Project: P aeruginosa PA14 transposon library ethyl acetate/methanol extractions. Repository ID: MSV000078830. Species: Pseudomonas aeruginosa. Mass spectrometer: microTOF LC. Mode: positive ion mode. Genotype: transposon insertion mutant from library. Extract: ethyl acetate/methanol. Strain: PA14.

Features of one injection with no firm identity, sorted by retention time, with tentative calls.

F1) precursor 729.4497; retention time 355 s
MAJOR: [315.103 437.325 729.440 [C36H66NaO13+ (precursor)]]
MODERATE: [239.165 [C14H23O3+] 316.110 583.387]
MINOR: [138.085 169.045 187.056 189.023 [C3H9O9+] 237.122 248.253 289.160 333.119 371.235 374.263 385.225 [C20H33O7+] 395.215 399.229 407.280 427.232 438.325 504.241 531.272 [C24H44NaO11+] 532.276 559.300 584.367 585.408 591.527]
Ion C36H66NaO13+, likely [M+Na]+ of C36H66O13; structure open. This scan alone may not settle the call. Estimated probability 0.80.
Chance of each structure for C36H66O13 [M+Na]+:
  CCCCCCCCCCCC(CC(=O)OC(CCCCCCC)CC(=O)O)OC1OC(C)C(O)C(O)C1OC1OC(C)C(O)C(O)C1O (in silico) 14%
  other 86%

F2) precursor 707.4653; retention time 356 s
MAJOR: [181.158 [C12H21O+] 199.171 [C12H23O2+]]
MODERATE: [125.093 153.130 163.152 171.139 [C10H19O2+] 200.174]
MINOR: [85.064 [C5H9O+] 99.053 109.030 [C6H5O2+] 111.116 [C8H15+] 129.091 [C7H13O2+] 135.112 139.113 [C9H15O+] 140.145 147.072 153.061 165.060 167.081 171.059 182.166 185.191 [C12H25O+] 191.184 211.084 239.099 245.109 251.234 [C17H31O+] 275.116 [C12H19O7+] 276.925 304.189 307.097 [C19H15O4+] 376.251 378.336 450.322 531.279 564.486]
Tentative composition C36H67O13+. This scan alone may not settle the call. Estimated probability 0.78.

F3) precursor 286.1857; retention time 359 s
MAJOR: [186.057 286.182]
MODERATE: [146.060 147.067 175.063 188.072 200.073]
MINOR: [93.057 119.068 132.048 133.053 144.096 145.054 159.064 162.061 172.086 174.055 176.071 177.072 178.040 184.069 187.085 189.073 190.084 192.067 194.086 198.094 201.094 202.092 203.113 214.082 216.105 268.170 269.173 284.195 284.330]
Reads as calcium adduct ion (CaC17H28N+). Estimated probability 0.81.

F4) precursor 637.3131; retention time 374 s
MAJOR: [337.024 581.241 [C29H43O8P2+ (C4H8 lost)]]
MODERATE: [147.118 [C11H15+] 393.087 [C15H23O8P2+] 525.175 [C25H35O8P2+] 582.242]
MINOR: [91.057 135.120 151.009 163.014 175.011 191.140 224.906 227.047 239.043 240.052 244.072 260.985 [C12H7O3P2+] 286.176 295.103 328.247 338.027 348.149 383.043 394.093 413.067 469.112 [C21H27O8P2+] 526.180 527.180 634.786]
Tentative composition C33H51O8P2+. Estimated probability 0.58.
Chance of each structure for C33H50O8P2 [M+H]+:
  CC(C)(C)c1ccc(OP2(=O)OCC3(CO2)COP(=O)(Oc2ccc(C(C)(C)C)cc2C(C)(C)C)OC3)c(C(C)(C)C)c1 47%
  other 53%

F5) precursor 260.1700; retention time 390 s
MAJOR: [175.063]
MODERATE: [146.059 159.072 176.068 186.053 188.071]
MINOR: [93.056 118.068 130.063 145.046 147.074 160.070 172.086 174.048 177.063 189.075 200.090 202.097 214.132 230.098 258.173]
Reads as calcium adduct ion (CaC15H26N+). This scan alone may not settle the call. Estimated probability 0.71.

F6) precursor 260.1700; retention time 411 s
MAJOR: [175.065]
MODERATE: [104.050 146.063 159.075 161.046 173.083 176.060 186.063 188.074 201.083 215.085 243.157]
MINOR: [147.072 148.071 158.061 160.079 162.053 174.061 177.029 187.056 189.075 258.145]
Reads as calcium adduct ion (CaC15H26N+). This scan alone may not settle the call. Estimated probability 0.76.

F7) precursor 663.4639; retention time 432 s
MAJOR: [439.200 [C26H32O4P+] 495.264 [C30H40O4P+] 551.326 [C34H48O4P+]]
MODERATE: [383.145 [C22H24O4P+] 440.206 496.264 552.331 607.390 [C38H56O4P+ (C4H8 lost)] 608.389]
MINOR: [251.050 268.065 307.096 308.110 327.075 [C18H16O4P+] 332.220 342.805 363.171 384.139 385.142 415.371 439.539 441.212 457.504 494.375 497.285 [C30H42O4P+] 500.915 507.672 539.300 553.329 609.397 644.425 652.980 661.457 663.454 [C42H64O4P+ (precursor)]]
Likely Tris(2,4-di-tert-butylphenyl)phosphate, CC(C)(C)c1ccc(OP(=O)(Oc2ccc(C(C)(C)C)cc2C(C)(C)C)Oc2ccc(C(C)(C)C)cc2C(C)(C)C)c(C(C)(C)C)c1 (C42H63O4P, [M+H]+). Likely class: Organic phosphoric acids and derivatives. Estimated probability 0.83.
Chance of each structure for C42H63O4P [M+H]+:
  Tris(2,4-di-tert-butylphenyl)phosphate, CC(C)(C)c1ccc(OP(=O)(Oc2ccc(C(C)(C)C)cc2C(C)(C)C)Oc2ccc(C(C)(C)C)cc2C(C)(C)C)c(C(C)(C)C)c1 83%
  other 17%

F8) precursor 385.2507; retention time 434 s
MAJOR: [160.996 273.120 [C11H21N4S2+]]
MODERATE: [102.012 274.127 385.246 [C19H37N4S2+ (precursor)]]
MINOR: [81.074 118.977 127.007 161.996 162.987 231.102 232.104 239.178 275.115 370.168 382.338]
Ion C19H37N4S2+, likely [M+H]+ of C19H36N4S2; structure open. Estimated probability 0.71.
Chance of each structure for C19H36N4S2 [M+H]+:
  6-(dioctylamino)-1H-1,3,5-triazine-2,4-dithione, CCCCCCCCN(CCCCCCCC)c1nc(=S)[nH]c(=S)[nH]1 10%
  6-[bis(2-ethylhexyl)amino]-1H-1,3,5-triazine-2,4-dithione, CCCCC(CC)CN(CC(CC)CCCC)c1nc(=S)[nH]c(=S)[nH]1 6%
  other 84%

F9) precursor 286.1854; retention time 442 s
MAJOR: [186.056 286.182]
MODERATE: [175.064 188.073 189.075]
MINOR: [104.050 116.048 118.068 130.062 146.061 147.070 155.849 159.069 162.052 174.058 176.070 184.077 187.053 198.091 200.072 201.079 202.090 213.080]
Reads as calcium adduct ion (CaC17H28N+). Estimated probability 0.81.

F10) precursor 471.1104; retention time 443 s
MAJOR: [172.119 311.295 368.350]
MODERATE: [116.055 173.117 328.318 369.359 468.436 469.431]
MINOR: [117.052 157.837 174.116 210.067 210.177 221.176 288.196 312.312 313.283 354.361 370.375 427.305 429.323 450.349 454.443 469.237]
Tentative composition C26H16N4NaO4+. This ion alone may not settle the call. Much of the strong signal is not assigned to this ion.

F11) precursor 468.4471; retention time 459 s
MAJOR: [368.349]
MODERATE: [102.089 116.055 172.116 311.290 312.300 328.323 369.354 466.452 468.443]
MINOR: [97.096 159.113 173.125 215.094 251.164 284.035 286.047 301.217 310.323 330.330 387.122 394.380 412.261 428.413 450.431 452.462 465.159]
Tentatively CCCCCCCCCCCCCCCCCC(=O)OCCN1C(C)(C)CC(O)CC1(C)C or a related isomer (C29H57NO3, [M+H]+).

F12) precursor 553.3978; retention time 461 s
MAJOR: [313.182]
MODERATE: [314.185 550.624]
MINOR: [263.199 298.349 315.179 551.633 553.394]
Ion C30H58NaO5S+, likely [M+Na]+ of C30H58O5S; structure open. Estimated probability 0.70.
Chance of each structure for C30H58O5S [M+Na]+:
  Didodecyl 3,3'-sulphinylbispropionate, CCCCCCCCCCCCOC(=O)CC[S+]([O-])CCC(=O)OCCCCCCCCCCCC 37%
  other 63%

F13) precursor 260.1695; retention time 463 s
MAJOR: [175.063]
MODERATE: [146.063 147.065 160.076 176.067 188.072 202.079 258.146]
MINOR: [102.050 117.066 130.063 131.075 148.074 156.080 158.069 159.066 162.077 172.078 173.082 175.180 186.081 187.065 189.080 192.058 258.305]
Reads as calcium adduct ion (CaC15H26N+). This scan alone may not settle the call. Estimated probability 0.64.

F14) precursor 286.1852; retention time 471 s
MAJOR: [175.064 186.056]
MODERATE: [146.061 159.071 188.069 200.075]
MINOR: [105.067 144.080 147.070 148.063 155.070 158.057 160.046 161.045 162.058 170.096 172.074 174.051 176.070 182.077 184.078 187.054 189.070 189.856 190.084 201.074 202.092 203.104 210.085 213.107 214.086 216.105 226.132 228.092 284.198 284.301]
Reads as calcium adduct ion (CaC15H29NNa+). Estimated probability 0.79.

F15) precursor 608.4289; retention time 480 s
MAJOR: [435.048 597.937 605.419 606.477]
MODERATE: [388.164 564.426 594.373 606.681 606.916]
Tentative composition C31H63NO8P+. This scan alone may not settle the call.

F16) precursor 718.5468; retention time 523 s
MAJOR: [577.514]
MODERATE: [339.288 [C21H39O3+] 575.491 578.516 579.518]
MINOR: [95.084 99.110 109.103 [C8H13+] 131.075 155.022 239.237 [C16H31O+] 240.243 241.252 265.247 265.328 266.253 282.286 283.292 298.126 308.296 [C20H38NO+] 313.278 432.219 450.294 463.235 521.495 576.506 [C33H71NO4P+] 595.614 680.681]
Tentative composition C39H77NO8P+. This scan alone may not settle the call. Estimated probability 0.67.
